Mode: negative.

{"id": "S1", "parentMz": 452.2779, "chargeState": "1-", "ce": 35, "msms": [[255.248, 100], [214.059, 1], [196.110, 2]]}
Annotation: Tentative composition C21H43NO7P-. This scan alone may not settle the call. Much of the strong signal is not assigned to this ion. Retention 4999 s.

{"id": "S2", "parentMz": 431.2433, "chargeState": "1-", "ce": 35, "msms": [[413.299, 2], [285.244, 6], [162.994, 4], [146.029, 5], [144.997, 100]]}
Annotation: Tentative composition C25H35O6-. This scan alone may not settle the call. Much of the strong signal is not assigned to this ion. Retention 4994 s.

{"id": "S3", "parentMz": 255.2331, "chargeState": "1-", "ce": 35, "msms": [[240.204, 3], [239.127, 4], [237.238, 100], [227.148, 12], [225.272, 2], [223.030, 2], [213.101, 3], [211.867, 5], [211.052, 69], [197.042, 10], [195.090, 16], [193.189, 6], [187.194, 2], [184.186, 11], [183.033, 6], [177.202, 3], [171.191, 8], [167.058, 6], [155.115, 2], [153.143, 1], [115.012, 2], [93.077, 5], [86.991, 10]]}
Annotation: Tentative composition C16H31O2-. Much of the strong signal is not assigned to this ion. Retention 5005 s.

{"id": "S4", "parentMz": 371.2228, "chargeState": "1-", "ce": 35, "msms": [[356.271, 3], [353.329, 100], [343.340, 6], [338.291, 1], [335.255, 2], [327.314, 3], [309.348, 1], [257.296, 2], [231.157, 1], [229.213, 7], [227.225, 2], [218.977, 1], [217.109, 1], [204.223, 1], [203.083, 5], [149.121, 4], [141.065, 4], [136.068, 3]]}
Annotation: Tentative composition C23H31O4-. This scan alone may not settle the call. Much of the strong signal is not assigned to this ion. Retention 4994 s.

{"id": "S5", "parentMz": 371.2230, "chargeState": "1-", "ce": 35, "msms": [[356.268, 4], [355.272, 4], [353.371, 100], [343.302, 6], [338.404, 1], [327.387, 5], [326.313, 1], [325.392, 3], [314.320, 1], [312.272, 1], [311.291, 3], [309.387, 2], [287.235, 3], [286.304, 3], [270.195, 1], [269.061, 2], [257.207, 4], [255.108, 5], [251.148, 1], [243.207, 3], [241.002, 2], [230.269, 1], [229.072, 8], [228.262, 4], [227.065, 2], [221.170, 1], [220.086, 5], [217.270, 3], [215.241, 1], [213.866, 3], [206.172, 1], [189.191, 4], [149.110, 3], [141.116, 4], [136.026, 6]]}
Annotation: Tentative composition C23H31O4-. This scan alone may not settle the call. Much of the strong signal is not assigned to this ion. Retention 4993 s.

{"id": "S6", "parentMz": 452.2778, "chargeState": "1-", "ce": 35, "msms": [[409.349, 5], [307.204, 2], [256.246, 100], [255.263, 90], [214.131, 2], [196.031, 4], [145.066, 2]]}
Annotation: Tentative composition C21H43NO7P-. Retention 5004 s.

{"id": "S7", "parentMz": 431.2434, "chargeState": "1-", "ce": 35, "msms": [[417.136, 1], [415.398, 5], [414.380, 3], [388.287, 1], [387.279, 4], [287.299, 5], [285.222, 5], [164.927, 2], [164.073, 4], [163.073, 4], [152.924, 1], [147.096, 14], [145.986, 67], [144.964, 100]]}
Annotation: Tentative composition C25H35O6-. This scan alone may not settle the call. Much of the strong signal is not assigned to this ion. Retention 5005 s.

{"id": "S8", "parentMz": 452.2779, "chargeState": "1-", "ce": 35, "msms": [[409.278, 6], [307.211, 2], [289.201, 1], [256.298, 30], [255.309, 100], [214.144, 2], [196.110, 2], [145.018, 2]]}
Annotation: Tentative composition C21H43NO7P-. This scan alone may not settle the call. Much of the strong signal is not assigned to this ion. Retention 5000 s.

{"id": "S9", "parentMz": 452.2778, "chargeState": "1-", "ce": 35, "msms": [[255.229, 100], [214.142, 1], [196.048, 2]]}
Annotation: Tentative composition C21H43NO7P-. Retention 4997 s.

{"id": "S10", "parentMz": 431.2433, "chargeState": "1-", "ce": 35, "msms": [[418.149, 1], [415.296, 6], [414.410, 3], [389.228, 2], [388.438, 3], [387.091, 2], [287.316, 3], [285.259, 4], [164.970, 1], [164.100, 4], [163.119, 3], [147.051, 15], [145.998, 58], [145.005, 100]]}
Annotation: Tentative composition C25H35O6-. This scan alone may not settle the call. Much of the strong signal is not assigned to this ion. Retention 5002 s.

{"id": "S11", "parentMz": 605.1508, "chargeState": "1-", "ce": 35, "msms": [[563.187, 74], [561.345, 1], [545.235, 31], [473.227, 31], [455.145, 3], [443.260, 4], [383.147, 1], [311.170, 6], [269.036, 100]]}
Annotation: The ion is C28H29O15-. This scan alone may not settle the call. Much of the strong signal is not assigned to this ion. Retention 4988 s.

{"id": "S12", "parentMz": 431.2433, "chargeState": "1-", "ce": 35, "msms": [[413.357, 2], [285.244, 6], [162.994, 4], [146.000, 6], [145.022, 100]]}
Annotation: Tentative composition C25H35O6-. This scan alone may not settle the call. Much of the strong signal is not assigned to this ion. Retention 4997 s.

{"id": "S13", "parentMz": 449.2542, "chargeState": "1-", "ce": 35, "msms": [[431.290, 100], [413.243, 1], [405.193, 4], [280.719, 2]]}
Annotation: Tentative composition C25H37O7-. Another ion of the same compound would help confirm this. Much of the strong signal is not assigned to this ion. Retention 4988 s.

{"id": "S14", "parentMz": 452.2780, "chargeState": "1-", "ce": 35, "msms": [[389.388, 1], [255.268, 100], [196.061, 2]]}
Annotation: Tentative composition C21H43NO7P-. This scan alone may not settle the call. Retention 4995 s.

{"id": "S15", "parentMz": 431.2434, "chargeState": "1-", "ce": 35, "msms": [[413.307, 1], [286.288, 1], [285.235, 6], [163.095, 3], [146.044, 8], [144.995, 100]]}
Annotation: Tentative composition C25H35O6-. This scan alone may not settle the call. Much of the strong signal is not assigned to this ion. Retention 4992 s.

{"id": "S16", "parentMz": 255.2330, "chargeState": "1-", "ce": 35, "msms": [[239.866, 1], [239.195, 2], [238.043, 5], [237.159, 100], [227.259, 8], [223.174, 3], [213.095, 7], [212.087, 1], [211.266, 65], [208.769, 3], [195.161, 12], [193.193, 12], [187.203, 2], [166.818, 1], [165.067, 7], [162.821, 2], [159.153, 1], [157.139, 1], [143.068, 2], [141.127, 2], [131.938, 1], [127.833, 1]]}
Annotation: Tentative composition C16H31O2-. Much of the strong signal is not assigned to this ion. Retention 5006 s.

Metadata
Listed for the study as a whole: Petroselinum crispum, blank sample
Instrument: LTQ-FT (Thermo Fisher Scientific)
This injection: organism: Petroselinum crispum; cultivar: Paramount; tissue: shoot; treatment: greenhouse grown
Project: LC-MS analysis of parsley
Repository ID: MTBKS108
